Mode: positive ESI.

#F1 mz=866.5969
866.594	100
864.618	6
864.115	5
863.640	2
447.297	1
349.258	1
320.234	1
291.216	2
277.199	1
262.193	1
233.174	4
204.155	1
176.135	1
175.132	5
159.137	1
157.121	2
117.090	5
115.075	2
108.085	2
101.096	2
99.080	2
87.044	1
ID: Low-mass fragments fit 115.075 C6H11O2+, 99.080 C6H11O+, 87.044 C4H7O2+. No confident formula. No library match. Observed at 8.5 min.

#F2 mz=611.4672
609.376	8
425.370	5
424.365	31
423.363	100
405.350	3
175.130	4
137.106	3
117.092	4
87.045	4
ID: Best ion formula, uncertain: C39H63O5+. A better scan would help confirm this. Estimated probability 0.82. Observed at 8.5 min.
Assigned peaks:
m/z 423.363 C30H47O+ loss of C9H16O4

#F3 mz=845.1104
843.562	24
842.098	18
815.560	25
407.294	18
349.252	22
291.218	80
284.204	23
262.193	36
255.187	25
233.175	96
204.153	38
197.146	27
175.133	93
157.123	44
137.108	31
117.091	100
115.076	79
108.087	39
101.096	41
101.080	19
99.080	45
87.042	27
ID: Low-mass fragments fit 157.123 C9H17O2+, 137.108 C8H13N2+, 117.091 C6H13O2+, 115.076 C6H11O2+. No confident formula. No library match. Observed at 8.5 min.

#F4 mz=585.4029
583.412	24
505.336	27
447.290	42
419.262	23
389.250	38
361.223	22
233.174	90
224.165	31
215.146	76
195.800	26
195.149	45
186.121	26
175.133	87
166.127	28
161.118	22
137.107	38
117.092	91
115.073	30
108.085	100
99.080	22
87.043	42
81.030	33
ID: Low-mass fragments fit 137.107 C8H13N2+, 99.080 C6H11O+, 87.043 C4H7O2+. No confident formula. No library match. Observed at 8.6 min.

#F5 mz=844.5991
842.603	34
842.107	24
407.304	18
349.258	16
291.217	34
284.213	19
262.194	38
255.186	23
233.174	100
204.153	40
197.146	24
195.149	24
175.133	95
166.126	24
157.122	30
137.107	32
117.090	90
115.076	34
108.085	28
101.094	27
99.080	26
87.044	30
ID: Low-mass fragments fit 137.107 C8H13N2+, 115.076 C6H11O2+, 99.080 C6H11O+, 87.044 C4H7O2+. No confident formula. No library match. Observed at 8.6 min.

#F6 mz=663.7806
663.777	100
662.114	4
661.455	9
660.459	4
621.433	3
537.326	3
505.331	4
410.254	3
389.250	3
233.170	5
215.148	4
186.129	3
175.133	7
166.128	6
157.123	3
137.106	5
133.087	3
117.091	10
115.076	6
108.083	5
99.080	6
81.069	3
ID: Low-mass fragments fit 157.123 C9H17O2+, 117.091 C6H13O2+. No confident formula. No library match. Observed at 8.6 min.

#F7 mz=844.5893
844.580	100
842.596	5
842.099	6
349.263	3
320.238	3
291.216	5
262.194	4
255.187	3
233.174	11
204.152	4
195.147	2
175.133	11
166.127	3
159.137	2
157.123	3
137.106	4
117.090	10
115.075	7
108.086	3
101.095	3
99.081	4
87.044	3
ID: Low-mass fragments fit 87.044 C4H7O2+. No confident formula. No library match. Observed at 8.6 min.

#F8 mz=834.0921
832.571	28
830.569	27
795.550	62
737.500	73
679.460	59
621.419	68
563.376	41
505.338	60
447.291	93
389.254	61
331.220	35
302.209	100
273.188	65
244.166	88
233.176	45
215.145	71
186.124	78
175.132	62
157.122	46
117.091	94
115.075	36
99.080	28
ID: Low-mass fragments fit 117.091 C6H13O2+, 115.075 C6H11O2+. No confident formula. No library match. Observed at 8.6 min.

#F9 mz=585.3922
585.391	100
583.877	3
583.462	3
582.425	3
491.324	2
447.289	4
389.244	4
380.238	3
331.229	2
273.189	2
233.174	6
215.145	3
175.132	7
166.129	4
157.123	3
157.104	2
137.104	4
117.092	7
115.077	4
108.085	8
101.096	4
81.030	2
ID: Low-mass fragments fit 101.096 C6H13O+. No confident formula. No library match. Observed at 8.6 min.

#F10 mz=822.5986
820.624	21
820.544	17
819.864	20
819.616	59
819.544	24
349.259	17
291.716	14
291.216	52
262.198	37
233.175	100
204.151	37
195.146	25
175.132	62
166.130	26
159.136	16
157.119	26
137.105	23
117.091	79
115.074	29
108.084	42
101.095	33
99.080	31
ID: Best ion formula, uncertain: C47H85NO8P+. A better scan would help confirm this. Observed at 8.6 min.

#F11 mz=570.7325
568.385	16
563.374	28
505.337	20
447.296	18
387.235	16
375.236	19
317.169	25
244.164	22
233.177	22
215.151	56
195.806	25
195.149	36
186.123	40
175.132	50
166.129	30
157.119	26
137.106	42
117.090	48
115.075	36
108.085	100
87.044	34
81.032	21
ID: Low-mass fragments fit 137.106 C8H13N2+, 87.044 C4H7O2+. No confident formula. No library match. Observed at 8.6 min.

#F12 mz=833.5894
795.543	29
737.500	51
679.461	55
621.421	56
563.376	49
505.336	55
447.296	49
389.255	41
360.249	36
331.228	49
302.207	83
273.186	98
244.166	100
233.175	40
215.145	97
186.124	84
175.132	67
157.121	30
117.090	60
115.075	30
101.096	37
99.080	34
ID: Low-mass fragments fit 115.075 C6H11O2+. No confident formula. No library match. Observed at 8.6 min.

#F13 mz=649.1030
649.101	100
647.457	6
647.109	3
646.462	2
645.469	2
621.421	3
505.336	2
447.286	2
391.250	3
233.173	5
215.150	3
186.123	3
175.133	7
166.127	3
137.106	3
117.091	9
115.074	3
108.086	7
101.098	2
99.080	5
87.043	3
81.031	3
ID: Low-mass fragments fit 117.091 C6H13O2+, 99.080 C6H11O+, 87.043 C4H7O2+. No confident formula. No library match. Observed at 8.6 min.

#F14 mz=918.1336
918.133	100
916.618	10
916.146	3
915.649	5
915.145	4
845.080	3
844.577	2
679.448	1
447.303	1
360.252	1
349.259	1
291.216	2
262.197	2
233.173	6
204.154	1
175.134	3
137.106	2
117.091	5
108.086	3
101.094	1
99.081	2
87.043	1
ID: Low-mass fragments fit 117.091 C6H13O2+, 87.043 C4H7O2+. No confident formula. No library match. Observed at 8.6 min.

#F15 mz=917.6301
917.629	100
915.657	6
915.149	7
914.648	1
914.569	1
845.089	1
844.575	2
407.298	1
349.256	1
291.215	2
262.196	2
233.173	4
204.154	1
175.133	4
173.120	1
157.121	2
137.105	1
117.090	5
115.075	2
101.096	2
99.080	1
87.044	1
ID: Low-mass fragments fit 115.075 C6H11O2+, 101.096 C6H13O+, 87.044 C4H7O2+. No confident formula. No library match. Observed at 8.7 min.
